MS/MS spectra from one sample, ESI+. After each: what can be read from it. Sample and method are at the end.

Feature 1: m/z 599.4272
m/z 129.0508 | intensity 3
m/z 165.0878 | intensity 3
m/z 219.0608 | intensity 4
m/z 313.1454 | intensity 3
m/z 315.1566 | intensity 8 | label C17H24NaO4+
m/z 315.8256 | intensity 3
m/z 316.2003 | intensity 4
m/z 317.1708 | intensity 100 | label C17H26NaO4+
m/z 318.1763 | intensity 17
m/z 319.1830 | intensity 8
m/z 320.1941 | intensity 3
m/z 343.1884 | intensity 4
m/z 345.2035 | intensity 11 | label C19H30NaO4+
m/z 347.2118 | intensity 8
m/z 348.2142 | intensity 3
m/z 596.4591 | intensity 5
m/z 597.4216 | intensity 6
m/z 599.4290 | intensity 20
Call: Ion formula probably C35H60NaO6+. Retention time: 497 s.

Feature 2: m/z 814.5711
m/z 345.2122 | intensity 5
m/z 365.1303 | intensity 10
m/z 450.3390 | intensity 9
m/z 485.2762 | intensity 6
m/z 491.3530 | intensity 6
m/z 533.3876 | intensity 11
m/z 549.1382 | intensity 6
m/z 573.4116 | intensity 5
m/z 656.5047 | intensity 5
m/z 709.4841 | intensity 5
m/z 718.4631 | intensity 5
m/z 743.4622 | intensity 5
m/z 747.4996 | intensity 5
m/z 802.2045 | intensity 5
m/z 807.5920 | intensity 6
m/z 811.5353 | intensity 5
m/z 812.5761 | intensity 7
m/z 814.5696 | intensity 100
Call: A weak lead: PC O-38:6, C46H82NO7P, [M+Na]+. Retention time: 482 s.

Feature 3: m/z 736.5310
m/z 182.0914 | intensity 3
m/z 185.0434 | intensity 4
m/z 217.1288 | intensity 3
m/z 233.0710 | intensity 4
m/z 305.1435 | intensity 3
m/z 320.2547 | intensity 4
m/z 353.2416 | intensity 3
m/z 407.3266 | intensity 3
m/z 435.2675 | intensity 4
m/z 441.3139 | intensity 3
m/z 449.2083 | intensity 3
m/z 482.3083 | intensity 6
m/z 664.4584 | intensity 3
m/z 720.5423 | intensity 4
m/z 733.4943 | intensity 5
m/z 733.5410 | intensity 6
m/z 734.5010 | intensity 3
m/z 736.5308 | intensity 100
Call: Ion formula probably C40H75NNaO9+. This ion alone may not settle the call. Retention time: 483 s.

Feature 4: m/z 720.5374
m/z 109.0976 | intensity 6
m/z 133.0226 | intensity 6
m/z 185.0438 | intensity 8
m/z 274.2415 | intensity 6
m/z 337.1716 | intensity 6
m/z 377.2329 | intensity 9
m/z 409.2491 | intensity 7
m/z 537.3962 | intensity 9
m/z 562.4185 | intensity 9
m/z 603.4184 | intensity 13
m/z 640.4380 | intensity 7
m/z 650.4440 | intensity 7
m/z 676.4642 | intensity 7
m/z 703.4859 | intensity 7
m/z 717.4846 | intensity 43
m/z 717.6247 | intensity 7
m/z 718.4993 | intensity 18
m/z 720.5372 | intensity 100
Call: Ion formula probably C40H75NNaO8+. This ion alone may not settle the call. Retention time: 499 s.

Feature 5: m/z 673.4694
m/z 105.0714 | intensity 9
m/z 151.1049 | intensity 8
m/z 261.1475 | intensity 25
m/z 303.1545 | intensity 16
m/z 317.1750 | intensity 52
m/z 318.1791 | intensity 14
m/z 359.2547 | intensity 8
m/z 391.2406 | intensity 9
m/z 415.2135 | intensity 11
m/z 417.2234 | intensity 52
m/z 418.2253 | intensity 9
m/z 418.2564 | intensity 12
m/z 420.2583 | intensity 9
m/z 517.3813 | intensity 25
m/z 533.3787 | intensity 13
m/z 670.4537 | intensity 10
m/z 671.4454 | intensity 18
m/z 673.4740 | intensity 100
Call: No confident formula. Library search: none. Retention time: 486 s.

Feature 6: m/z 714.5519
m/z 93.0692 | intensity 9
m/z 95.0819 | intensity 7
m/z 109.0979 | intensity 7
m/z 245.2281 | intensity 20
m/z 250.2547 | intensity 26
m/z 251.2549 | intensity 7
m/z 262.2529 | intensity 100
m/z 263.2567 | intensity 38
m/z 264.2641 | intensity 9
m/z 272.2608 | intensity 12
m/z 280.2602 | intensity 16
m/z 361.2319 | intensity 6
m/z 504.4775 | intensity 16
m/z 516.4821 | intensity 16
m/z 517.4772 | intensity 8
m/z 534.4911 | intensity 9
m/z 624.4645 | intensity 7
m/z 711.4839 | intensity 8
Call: The ion is C40H76NO9+. This scan alone may not settle the call. Retention time: 485 s.

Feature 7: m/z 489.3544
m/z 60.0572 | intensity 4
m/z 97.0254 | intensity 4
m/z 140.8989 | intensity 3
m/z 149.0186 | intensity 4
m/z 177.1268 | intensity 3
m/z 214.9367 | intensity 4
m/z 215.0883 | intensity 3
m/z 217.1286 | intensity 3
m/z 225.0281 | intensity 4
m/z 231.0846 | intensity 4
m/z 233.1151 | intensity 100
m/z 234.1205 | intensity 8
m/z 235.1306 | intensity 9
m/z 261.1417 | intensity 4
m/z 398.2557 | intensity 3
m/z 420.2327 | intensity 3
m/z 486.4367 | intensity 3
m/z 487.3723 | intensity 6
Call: Ion formula probably C30H49O5+. This scan alone may not settle the call. Retention time: 470 s.

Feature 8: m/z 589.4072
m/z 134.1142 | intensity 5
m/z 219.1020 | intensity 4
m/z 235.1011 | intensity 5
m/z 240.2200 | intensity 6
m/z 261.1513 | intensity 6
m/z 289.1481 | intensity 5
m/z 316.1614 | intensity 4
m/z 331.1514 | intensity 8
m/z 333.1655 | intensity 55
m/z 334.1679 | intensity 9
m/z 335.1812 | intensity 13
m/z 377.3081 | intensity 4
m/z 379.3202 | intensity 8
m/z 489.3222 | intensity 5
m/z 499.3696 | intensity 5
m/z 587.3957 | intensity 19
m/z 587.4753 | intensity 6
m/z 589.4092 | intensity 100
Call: Ion formula probably C35H57O7+. This scan alone may not settle the call. Retention time: 472 s.

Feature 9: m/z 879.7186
m/z 129.9832 | intensity 9
m/z 207.1066 | intensity 11
m/z 451.3559 | intensity 100
m/z 452.3596 | intensity 23
m/z 453.3619 | intensity 12
m/z 469.3693 | intensity 21 | label C31H49O3+
m/z 515.3832 | intensity 8 | label C34H52NaO2+
m/z 543.3301 | intensity 8
m/z 563.3790 | intensity 9
m/z 569.3567 | intensity 12 | label C36H50NaO4+
m/z 573.4110 | intensity 8
m/z 601.3649 | intensity 11
m/z 613.8583 | intensity 8
m/z 627.4462 | intensity 9
m/z 719.7849 | intensity 8
m/z 772.5001 | intensity 8
m/z 876.5993 | intensity 16
m/z 877.5982 | intensity 18
Call: Ion formula probably C58H96NaO4+. This scan alone may not settle the call. Retention time: 489 s.

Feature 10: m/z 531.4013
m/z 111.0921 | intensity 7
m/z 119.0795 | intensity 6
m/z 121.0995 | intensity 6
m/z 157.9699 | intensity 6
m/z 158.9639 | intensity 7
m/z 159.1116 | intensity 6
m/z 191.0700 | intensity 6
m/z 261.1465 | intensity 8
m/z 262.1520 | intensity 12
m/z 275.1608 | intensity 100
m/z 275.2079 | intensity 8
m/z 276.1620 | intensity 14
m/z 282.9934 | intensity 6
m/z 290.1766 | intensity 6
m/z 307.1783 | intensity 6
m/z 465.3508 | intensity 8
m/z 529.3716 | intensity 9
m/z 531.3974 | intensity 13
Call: Ion formula probably C33H55O5+. This scan alone may not settle the call. Some main peaks are unassigned, so the spectrum may be mixed. Retention time: 493 s.

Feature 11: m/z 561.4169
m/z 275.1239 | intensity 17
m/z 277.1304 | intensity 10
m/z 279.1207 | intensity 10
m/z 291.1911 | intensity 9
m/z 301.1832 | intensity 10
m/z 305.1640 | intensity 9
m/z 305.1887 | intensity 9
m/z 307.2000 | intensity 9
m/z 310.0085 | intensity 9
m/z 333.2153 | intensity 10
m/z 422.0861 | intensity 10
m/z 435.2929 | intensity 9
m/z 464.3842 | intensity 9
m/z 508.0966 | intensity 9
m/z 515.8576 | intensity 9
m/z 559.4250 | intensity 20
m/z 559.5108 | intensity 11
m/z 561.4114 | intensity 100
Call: Ion formula probably C34H57O6+. This scan alone may not settle the call. Retention time: 507 s.

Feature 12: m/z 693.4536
m/z 125.0945 | intensity 7 | label C6H14NaO+
m/z 171.1033 | intensity 4
m/z 209.0787 | intensity 6 | label C9H14NaO4+
m/z 211.0941 | intensity 12 | label C9H16NaO4+
m/z 227.1298 | intensity 6
m/z 228.1326 | intensity 2
m/z 401.2313 | intensity 2 | label C22H34NaO5+
m/z 435.2275 | intensity 3
m/z 437.2117 | intensity 10 | label C21H34NaO8+
m/z 438.2207 | intensity 3 | label C21H35NaO8+•
m/z 503.3333 | intensity 2 | label C28H48NaO6+
m/z 505.3482 | intensity 19 | label C28H50NaO6+
m/z 506.3483 | intensity 9
m/z 664.4329 | intensity 5
m/z 690.4611 | intensity 3
m/z 691.4418 | intensity 15
m/z 691.5066 | intensity 10
m/z 693.4541 | intensity 100 | label precursor
Call: Ion formula probably C37H66NaO10+. Retention time: 458 s.

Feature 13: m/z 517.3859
m/z 105.0038 | intensity 3
m/z 109.0956 | intensity 3
m/z 129.9832 | intensity 3
m/z 132.0269 | intensity 3
m/z 133.0272 | intensity 3
m/z 143.0145 | intensity 5
m/z 161.0236 | intensity 5
m/z 200.0902 | intensity 3
m/z 217.0436 | intensity 3
m/z 229.0969 | intensity 3
m/z 233.1149 | intensity 100 | label C12H18NaO3+
m/z 234.1186 | intensity 20
m/z 235.1283 | intensity 7
m/z 251.0502 | intensity 3
m/z 259.1245 | intensity 3
m/z 309.1438 | intensity 3
m/z 515.3696 | intensity 4
m/z 517.3862 | intensity 32 | label precursor
Call: Likely formula C30H54O5 ([M+Na]+, ion C30H54NaO5+). This scan alone may not settle the call. Retention time: 497 s.

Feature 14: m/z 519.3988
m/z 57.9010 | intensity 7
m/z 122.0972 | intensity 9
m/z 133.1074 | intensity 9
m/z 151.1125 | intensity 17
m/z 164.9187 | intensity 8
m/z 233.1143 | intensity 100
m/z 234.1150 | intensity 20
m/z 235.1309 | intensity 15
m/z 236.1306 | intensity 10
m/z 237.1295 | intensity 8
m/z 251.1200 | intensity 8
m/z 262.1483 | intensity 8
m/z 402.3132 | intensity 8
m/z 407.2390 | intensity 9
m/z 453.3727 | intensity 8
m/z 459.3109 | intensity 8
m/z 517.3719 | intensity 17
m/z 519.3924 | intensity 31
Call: By mass alone: 151.1125 C10H15O+, 122.0972 C8H12N+. No confident formula. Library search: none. Retention time: 500 s.

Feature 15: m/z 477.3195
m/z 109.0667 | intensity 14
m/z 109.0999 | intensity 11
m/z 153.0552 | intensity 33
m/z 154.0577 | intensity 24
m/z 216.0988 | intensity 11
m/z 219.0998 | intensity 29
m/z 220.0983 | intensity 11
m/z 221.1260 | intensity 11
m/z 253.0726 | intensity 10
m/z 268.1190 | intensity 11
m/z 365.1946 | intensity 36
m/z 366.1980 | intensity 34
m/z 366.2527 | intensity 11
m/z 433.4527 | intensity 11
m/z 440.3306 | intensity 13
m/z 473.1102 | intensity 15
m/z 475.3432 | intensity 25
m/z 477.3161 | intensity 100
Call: By mass alone: 153.0552 C8H9O3+. No confident formula. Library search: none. Retention time: 462 s.

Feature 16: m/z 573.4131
m/z 145.1053 | intensity 6
m/z 189.0552 | intensity 5 | label C11H9O3+
m/z 219.1031 | intensity 6
m/z 231.1030 | intensity 6 | label C14H15O3+
m/z 233.1175 | intensity 9 | label C14H17O3+
m/z 260.1275 | intensity 6
m/z 291.1481 | intensity 6
m/z 315.1589 | intensity 6
m/z 317.1719 | intensity 100 | label C17H26NaO4+
m/z 318.1726 | intensity 46
m/z 319.1798 | intensity 7
m/z 349.2654 | intensity 6
m/z 463.2961 | intensity 6
m/z 511.3644 | intensity 5
m/z 537.3892 | intensity 7
m/z 571.4031 | intensity 10
m/z 571.4529 | intensity 9
m/z 573.4115 | intensity 59 | label precursor
Call: Likely formula C33H58O6 ([M+Na]+, ion C33H58NaO6+). This scan alone may not settle the call. Retention time: 488 s.

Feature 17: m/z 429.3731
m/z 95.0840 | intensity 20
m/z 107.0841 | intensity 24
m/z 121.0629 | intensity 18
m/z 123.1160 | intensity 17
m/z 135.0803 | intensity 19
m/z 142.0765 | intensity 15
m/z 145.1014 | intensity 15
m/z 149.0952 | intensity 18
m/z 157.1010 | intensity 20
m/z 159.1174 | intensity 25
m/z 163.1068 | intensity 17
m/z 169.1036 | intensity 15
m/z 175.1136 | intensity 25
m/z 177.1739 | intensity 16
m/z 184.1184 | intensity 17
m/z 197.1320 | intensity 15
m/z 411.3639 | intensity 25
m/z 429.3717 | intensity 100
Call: The ion is C29H49O2+. Retention time: 488 s.

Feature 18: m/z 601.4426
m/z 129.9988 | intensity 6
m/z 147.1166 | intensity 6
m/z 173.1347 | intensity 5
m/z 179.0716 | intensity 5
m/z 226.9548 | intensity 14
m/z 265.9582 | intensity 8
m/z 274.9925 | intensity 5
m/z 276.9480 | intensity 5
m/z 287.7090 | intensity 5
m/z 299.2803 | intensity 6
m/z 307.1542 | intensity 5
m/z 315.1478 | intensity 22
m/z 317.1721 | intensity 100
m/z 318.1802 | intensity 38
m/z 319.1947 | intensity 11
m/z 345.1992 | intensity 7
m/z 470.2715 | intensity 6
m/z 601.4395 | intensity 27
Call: Ion formula probably C37H61O6+. This scan alone may not settle the call. Retention time: 516 s.

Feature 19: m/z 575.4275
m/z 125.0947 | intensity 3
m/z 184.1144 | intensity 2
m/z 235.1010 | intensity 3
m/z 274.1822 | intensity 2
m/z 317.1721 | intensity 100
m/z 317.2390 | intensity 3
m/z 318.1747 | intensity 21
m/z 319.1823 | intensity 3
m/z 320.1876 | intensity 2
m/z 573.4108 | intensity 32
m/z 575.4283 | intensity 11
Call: Ion formula probably C35H59O6+. This scan alone may not settle the call. Retention time: 493 s.

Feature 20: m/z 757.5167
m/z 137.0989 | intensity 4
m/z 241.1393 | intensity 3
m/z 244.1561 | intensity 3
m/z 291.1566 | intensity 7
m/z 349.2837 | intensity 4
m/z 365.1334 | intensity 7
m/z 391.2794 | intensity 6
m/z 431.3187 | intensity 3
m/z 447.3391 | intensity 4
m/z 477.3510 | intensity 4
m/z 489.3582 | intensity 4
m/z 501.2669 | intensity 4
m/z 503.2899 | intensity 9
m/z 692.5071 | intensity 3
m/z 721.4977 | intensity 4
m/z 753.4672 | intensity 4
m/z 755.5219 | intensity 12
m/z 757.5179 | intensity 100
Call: Neutral losses: 2 H2O to 721.4977. No confident formula. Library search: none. Retention time: 471 s.

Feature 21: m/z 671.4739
m/z 97.1007 | intensity 21 | label C7H13+
m/z 125.0971 | intensity 70
m/z 171.1012 | intensity 71 | label C9H15O3+
m/z 227.1269 | intensity 100 | label C12H19O4+
m/z 228.1312 | intensity 16
m/z 239.2384 | intensity 15 | label C16H31O+
m/z 245.1383 | intensity 19 | label C12H21O5+
m/z 313.2733 | intensity 20 | label C19H37O3+
m/z 397.2220 | intensity 47 | label C21H33O7+
m/z 415.2321 | intensity 53 | label C21H35O8+
m/z 416.2345 | intensity 30
m/z 417.2278 | intensity 15
m/z 419.2405 | intensity 23
m/z 483.3618 | intensity 49
m/z 484.3707 | intensity 23
m/z 485.3682 | intensity 15
m/z 642.4321 | intensity 24 | label C35H62O10+•
m/z 653.4564 | intensity 20
Call: Ion formula probably C37H67O10+. Retention time: 459 s.

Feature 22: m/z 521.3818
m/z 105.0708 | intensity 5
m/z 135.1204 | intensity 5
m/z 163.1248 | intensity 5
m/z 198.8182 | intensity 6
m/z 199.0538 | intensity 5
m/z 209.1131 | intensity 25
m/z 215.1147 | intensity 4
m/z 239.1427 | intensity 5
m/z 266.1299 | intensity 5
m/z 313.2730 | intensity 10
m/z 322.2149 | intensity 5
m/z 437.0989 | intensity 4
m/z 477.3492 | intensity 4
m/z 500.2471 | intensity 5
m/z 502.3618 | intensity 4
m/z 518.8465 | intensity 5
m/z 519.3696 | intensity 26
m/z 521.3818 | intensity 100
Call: By mass alone: 105.0708 C8H9+. No confident formula. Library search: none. Retention time: 465 s.

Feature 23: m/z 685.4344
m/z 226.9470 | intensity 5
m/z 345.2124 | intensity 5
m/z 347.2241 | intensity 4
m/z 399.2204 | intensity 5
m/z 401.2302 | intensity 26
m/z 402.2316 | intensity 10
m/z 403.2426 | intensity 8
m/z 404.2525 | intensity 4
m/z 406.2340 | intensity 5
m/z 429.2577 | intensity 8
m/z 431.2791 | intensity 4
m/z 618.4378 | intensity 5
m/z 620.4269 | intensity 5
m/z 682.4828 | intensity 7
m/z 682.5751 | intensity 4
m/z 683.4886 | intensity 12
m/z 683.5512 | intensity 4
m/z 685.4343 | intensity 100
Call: Ion formula probably C42H63NaO4P+. This ion alone may not settle the call. Retention time: 514 s.

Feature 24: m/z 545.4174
m/z 91.0638 | intensity 2
m/z 105.0835 | intensity 2
m/z 109.0624 | intensity 3
m/z 121.0099 | intensity 2
m/z 121.1105 | intensity 2
m/z 134.1096 | intensity 2
m/z 135.1224 | intensity 2
m/z 145.0971 | intensity 5
m/z 146.1057 | intensity 3
m/z 165.0861 | intensity 2
m/z 210.7507 | intensity 2
m/z 261.1463 | intensity 100 | label C14H22NaO3+
m/z 262.1503 | intensity 23
m/z 263.1552 | intensity 6
m/z 287.1617 | intensity 3
m/z 373.3029 | intensity 2
m/z 461.3889 | intensity 3
m/z 545.4193 | intensity 36 | label precursor
Call: Ion formula probably C32H58NaO5+. Retention time: 504 s.

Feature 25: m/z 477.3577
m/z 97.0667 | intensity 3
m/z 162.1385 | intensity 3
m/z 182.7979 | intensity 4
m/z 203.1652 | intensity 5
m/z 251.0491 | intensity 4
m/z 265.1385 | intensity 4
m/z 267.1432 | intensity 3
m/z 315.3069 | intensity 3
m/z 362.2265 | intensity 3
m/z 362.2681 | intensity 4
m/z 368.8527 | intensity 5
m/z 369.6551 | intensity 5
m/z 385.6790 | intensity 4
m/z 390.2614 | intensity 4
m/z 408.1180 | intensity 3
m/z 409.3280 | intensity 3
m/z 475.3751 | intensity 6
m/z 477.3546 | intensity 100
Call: Ion formula probably C29H49O5+. This scan alone may not settle the call. Retention time: 473 s.

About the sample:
Organism listed for the study: Homo sapiens
Instrument: maXis
Study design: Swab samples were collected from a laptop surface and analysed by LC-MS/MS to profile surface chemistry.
Preparation in this study: Swabs of laptop surface extracted and analysed by LC-MS/MS on a Bruker maXis instrument.
Sample metadata: material: laptop surface swab; setting: laptop surface
Study: laptop v3
